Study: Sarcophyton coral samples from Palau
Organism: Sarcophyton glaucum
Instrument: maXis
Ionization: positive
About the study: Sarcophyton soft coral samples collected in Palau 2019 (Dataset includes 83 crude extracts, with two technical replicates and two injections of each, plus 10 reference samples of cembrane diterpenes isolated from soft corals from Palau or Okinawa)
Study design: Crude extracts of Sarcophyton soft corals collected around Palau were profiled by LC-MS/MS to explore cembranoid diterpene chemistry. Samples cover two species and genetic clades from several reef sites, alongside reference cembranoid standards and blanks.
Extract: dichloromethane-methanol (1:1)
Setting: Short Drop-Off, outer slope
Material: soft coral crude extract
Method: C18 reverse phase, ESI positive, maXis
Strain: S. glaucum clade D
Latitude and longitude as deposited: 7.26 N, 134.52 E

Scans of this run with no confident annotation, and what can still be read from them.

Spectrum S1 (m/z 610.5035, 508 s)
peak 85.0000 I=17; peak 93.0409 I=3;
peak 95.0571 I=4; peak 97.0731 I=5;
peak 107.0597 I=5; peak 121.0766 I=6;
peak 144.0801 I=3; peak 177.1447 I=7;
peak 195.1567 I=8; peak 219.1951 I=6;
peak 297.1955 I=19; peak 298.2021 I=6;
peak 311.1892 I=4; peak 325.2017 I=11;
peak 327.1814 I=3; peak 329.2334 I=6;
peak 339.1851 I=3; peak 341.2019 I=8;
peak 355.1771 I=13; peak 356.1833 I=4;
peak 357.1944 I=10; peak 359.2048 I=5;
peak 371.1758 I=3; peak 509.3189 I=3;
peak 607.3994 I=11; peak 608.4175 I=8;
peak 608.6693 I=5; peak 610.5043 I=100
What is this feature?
Unassigned.

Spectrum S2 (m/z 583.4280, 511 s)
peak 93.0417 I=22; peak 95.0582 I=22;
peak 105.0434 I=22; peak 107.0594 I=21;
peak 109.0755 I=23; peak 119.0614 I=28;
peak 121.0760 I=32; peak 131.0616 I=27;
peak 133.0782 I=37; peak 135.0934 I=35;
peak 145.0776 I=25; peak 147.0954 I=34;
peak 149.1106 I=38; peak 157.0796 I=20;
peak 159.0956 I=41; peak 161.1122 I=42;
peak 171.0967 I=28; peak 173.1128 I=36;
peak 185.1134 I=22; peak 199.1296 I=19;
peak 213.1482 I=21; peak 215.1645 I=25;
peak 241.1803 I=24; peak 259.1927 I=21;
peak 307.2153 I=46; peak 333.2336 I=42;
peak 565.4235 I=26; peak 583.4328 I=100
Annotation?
Low-mass fragments fit 109.0755 C6H9N2+.

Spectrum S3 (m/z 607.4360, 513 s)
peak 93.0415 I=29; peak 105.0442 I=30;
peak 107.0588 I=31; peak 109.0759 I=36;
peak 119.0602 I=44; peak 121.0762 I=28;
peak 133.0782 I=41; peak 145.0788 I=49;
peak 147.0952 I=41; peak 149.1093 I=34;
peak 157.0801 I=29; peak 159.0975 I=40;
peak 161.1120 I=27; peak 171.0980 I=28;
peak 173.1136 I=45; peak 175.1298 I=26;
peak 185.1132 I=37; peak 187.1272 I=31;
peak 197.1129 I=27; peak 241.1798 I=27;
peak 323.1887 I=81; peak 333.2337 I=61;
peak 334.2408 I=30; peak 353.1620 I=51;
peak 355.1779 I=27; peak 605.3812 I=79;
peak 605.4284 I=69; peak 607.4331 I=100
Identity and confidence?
Low-mass fragments fit 119.0602 C7H7N2+, 109.0759 C6H9N2+, 105.0442 C6H5N2+.

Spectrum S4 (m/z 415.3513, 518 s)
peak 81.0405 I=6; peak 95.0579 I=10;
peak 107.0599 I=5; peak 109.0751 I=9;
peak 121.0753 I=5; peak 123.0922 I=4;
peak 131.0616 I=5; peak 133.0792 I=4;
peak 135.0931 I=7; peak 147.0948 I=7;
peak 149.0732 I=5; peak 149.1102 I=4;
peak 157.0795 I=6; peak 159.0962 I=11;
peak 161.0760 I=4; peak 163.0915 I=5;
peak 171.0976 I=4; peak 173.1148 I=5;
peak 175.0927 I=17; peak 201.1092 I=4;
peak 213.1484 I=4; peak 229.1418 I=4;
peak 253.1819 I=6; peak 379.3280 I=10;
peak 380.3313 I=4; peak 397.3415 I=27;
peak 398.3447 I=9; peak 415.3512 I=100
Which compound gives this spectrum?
Low-mass fragments fit 123.0922 C7H11N2+, 107.0599 C6H7N2+.

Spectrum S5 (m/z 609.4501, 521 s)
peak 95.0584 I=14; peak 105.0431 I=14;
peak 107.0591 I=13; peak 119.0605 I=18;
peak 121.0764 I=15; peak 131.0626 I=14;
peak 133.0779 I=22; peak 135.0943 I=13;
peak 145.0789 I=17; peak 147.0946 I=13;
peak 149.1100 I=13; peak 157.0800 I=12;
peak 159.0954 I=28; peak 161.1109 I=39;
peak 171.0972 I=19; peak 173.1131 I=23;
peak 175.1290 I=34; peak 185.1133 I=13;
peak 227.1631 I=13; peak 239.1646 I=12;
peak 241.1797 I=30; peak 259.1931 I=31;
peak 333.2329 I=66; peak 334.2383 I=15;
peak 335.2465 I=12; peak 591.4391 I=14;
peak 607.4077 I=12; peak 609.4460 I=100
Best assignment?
Neutral losses: H2O to 591.4391. Low-mass fragments fit 119.0605 C7H7N2+.

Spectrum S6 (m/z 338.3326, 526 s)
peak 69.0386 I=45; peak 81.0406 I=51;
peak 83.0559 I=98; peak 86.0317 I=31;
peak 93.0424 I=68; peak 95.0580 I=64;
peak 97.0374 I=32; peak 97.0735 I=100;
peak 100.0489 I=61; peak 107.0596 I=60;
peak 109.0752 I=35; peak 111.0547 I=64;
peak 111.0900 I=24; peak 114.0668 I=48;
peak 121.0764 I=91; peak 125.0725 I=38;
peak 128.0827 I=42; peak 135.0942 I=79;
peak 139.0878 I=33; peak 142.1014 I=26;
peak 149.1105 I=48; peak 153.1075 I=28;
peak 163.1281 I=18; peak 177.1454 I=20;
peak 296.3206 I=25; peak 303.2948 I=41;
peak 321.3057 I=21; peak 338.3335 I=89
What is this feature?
Neutral losses: NH3 to 321.3057, H2O + NH3 to 303.2948, C2H2O to 296.3206. Low-mass fragments fit 111.0547 C5H7N2O+.

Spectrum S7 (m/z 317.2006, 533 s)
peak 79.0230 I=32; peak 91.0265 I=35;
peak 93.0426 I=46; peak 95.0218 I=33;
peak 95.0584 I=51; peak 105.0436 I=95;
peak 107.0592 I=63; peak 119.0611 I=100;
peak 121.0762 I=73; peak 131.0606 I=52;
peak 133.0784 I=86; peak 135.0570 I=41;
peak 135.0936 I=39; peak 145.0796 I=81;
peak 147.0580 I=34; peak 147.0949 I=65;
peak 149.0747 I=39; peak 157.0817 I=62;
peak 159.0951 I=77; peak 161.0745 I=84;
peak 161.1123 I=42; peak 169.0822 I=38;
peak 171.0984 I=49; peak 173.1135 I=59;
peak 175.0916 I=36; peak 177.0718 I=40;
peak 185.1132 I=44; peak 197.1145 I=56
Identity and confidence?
Unknown.

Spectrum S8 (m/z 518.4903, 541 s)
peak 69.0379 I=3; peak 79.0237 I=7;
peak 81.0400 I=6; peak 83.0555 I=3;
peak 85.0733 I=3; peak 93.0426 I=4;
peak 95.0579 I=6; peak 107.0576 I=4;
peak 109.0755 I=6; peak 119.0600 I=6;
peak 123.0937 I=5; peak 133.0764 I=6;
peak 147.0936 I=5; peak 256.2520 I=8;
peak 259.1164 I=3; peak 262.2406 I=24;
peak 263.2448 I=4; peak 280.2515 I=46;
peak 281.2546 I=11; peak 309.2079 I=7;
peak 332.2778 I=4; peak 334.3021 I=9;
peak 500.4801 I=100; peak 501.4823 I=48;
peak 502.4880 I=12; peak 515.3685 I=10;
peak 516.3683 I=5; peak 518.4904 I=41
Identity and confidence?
Low-mass fragments fit 119.0600 C7H7N2+, 109.0755 C6H9N2+.

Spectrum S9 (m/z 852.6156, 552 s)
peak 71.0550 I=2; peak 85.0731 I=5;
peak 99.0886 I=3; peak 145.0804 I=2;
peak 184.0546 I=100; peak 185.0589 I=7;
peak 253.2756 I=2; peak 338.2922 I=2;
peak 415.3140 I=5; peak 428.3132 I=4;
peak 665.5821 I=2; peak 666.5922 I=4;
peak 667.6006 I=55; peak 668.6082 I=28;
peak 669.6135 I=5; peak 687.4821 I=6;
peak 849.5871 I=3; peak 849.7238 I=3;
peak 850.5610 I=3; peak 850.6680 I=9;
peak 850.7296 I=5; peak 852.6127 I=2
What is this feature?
Tentative composition C48H87NO9P+. Some main peaks are unassigned, so the spectrum may be mixed.

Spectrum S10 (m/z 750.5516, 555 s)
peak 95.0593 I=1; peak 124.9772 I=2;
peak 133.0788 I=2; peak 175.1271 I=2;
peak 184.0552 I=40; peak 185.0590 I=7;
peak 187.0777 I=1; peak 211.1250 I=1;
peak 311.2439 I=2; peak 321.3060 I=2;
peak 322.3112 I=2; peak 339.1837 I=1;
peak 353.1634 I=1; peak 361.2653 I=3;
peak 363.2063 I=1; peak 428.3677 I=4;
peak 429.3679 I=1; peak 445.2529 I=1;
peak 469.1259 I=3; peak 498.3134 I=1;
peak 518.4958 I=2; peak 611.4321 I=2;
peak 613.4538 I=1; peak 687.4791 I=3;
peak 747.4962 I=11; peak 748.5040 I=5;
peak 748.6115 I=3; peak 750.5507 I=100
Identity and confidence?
Tentative composition C41H77NNaO9+. Another ion of the same compound would help confirm this.

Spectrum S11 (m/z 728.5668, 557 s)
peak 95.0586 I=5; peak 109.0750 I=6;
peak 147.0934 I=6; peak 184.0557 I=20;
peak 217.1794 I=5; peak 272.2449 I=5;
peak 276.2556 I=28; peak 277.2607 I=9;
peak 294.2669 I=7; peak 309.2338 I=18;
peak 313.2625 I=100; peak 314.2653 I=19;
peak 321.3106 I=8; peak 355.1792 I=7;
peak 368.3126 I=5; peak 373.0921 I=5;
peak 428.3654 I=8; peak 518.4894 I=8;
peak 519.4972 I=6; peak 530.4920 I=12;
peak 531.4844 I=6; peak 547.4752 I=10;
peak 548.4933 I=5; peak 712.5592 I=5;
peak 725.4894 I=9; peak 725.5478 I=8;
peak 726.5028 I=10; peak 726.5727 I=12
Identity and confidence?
Tentative composition C41H78NO9+. A better scan would help confirm this.

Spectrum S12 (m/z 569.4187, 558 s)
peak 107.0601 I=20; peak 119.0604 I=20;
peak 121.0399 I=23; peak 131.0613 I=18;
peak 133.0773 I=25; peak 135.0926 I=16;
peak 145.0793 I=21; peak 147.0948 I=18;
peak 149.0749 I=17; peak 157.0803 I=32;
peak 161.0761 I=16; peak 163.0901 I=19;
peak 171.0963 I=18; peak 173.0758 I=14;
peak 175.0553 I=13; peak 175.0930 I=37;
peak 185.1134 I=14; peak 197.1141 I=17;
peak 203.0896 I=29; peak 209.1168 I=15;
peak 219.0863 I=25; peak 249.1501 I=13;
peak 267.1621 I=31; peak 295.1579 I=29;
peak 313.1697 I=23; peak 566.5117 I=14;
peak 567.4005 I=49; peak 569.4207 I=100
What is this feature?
Low-mass fragments fit 119.0604 C7H7N2+, 107.0601 C6H7N2+.

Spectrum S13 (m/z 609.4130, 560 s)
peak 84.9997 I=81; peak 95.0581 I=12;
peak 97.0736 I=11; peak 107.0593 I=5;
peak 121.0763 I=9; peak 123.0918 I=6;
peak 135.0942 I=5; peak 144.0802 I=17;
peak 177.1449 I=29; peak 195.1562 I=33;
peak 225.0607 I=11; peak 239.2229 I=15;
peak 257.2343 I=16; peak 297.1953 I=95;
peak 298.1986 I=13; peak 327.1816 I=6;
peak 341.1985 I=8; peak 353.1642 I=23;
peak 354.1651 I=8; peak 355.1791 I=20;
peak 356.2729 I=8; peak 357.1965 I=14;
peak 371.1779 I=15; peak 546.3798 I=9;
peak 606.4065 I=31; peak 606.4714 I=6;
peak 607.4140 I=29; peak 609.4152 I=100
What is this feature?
Low-mass fragments fit 123.0918 C7H11N2+.

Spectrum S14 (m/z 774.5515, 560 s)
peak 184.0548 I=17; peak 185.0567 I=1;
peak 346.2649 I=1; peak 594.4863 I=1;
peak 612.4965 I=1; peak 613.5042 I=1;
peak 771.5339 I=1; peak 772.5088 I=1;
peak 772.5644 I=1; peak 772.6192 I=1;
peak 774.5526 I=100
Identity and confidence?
Tentative composition C43H77NNaO9+. A better scan would help confirm this.

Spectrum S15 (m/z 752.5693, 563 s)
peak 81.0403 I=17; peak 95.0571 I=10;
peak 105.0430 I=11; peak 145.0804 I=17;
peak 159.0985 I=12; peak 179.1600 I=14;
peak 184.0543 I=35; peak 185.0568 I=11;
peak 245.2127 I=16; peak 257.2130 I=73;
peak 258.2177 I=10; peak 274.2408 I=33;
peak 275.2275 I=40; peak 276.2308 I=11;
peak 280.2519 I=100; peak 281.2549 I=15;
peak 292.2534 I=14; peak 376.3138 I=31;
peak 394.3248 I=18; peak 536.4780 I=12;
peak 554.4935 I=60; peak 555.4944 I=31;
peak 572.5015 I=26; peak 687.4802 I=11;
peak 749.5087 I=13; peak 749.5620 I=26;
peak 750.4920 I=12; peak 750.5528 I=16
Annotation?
Tentative composition C43H78NO9+. Another ion of the same compound would help confirm this. Some main peaks are unassigned, so the spectrum may be mixed.

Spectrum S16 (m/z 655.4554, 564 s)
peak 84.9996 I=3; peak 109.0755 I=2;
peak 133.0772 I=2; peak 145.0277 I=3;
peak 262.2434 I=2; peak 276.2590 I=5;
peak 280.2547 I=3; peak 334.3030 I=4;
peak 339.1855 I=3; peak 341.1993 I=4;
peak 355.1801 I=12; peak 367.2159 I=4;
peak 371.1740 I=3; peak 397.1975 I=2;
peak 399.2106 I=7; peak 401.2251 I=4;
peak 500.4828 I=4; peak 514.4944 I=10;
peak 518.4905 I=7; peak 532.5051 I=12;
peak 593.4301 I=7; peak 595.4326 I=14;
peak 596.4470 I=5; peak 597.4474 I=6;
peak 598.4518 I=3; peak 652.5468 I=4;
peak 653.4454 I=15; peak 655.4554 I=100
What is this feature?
Neutral losses: C2H4O2 to 595.4326. Low-mass fragments fit 109.0755 C6H9N2+.

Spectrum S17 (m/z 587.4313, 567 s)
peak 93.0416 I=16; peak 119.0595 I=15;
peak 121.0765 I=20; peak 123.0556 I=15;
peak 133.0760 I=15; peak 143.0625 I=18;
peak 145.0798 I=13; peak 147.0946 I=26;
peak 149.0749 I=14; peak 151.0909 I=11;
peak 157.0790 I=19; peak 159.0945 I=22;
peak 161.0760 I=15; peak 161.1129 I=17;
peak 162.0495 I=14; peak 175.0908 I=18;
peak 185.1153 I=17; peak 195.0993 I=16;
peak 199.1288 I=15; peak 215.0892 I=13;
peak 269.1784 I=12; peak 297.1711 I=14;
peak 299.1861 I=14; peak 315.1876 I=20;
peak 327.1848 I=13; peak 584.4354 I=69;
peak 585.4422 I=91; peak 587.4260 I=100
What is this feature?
Low-mass fragments fit 123.0556 C6H7N2O+.

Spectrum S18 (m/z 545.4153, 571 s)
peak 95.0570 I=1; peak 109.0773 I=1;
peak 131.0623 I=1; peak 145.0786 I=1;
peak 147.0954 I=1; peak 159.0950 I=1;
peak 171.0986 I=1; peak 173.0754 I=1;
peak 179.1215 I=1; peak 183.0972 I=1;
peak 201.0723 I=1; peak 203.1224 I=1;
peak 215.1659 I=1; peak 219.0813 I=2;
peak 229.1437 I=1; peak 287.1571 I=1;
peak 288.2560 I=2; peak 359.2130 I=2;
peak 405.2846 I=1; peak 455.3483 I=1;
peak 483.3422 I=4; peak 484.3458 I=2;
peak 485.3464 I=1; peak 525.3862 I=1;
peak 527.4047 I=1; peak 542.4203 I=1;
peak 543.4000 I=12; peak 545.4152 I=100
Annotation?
Neutral losses: H2O to 527.4047. Ranked ion formulas (unconfirmed): C29H57N2O7+ (score 0.36, explains 51%).

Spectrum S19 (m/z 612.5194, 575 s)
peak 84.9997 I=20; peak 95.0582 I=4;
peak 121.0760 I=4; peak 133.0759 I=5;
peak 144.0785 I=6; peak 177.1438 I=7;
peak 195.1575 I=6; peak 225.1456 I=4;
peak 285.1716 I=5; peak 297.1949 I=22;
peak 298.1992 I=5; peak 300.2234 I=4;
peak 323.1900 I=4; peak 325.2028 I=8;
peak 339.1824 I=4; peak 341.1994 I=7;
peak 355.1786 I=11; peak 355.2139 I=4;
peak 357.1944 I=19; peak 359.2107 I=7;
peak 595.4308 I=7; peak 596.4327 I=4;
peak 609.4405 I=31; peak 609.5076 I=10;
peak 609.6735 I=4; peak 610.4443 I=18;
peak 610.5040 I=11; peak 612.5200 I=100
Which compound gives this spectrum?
No annotation.
